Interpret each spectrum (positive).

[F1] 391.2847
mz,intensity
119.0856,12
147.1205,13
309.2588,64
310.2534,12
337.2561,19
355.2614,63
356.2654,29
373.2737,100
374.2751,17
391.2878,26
The ion is C24H39O4+. This scan alone may not settle the call. Observed at 7.1 min.
Assigned peaks: 119.0856 C9H11+; 309.2588 C23H33+ loss of CH6O4; 337.2561 C24H33O+ loss of 3 H2O; 373.2737 C24H37O3+ loss of H2O; 391.2878 C24H39O4+ (precursor)
Candidates for C24H38O4 [M+H]+, with the chance of each: 12-Ketolithocholic acid, CC(CCC(=O)O)C1CCC2C3CCC4CC(O)CCC4(C)C3CC(=O)C12C: 0.10; 3a,7k-chenodeoxy-cholic-acid, CC(CCC(=O)O)C1CCC2C3C(=O)CC4CC(O)CCC4(C)C3CCC12C: 0.06; 3beta-Hydroxy-11-oxo-5beta-cholan-24-oic Acid, CC(CCC(=O)O)C1CCC2C3CCC4CC(O)CCC4(C)C3C(=O)CC12C: 0.06; not listed: 0.78

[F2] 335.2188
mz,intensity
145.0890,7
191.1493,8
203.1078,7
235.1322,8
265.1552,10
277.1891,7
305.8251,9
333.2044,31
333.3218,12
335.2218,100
Ion formula probably C18H32NaO4+. This ion alone may not settle the call. Observed at 7.1 min.

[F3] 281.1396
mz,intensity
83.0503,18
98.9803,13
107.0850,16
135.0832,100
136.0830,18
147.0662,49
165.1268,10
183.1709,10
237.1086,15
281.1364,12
The ion is C15H21O5+. This scan alone may not settle the call. Some main peaks are unassigned, so the spectrum may be mixed. Observed at 7.2 min.

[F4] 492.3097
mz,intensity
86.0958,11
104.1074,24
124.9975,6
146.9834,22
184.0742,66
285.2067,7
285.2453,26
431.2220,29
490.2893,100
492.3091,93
The ion is C24H47NO7P+. Observed at 7.3 min.

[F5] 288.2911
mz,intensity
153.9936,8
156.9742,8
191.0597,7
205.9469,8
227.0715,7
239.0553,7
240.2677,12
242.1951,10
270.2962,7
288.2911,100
Ion formula probably C17H38NO2+. Observed at 7.4 min.

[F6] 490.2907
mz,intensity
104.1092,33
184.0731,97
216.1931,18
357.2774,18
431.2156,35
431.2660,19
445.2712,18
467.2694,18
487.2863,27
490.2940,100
Ion formula probably C22H46NNaO7P+. Observed at 7.5 min.
Assigned peaks: 431.2156 C19H37NaO7P+ loss of C3H9N; 445.2712 C21H43NaO6P+ loss of CH3NO; 490.2940 C22H46NNaO7P+ (precursor)

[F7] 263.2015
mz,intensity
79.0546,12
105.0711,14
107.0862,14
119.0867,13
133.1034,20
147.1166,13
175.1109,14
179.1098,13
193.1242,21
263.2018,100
The ion is C17H27O2+. Observed at 7.5 min.

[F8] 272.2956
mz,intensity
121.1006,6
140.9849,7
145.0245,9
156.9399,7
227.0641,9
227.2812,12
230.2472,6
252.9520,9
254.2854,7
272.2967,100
Ion formula probably C17H38NO+. Observed at 7.6 min.

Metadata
Source: Mus musculus
Instrument: maXis
Preparation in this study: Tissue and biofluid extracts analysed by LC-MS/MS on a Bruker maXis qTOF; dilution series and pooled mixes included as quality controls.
Treatment: poly I:C, no Streptococcus
Material: colon
Data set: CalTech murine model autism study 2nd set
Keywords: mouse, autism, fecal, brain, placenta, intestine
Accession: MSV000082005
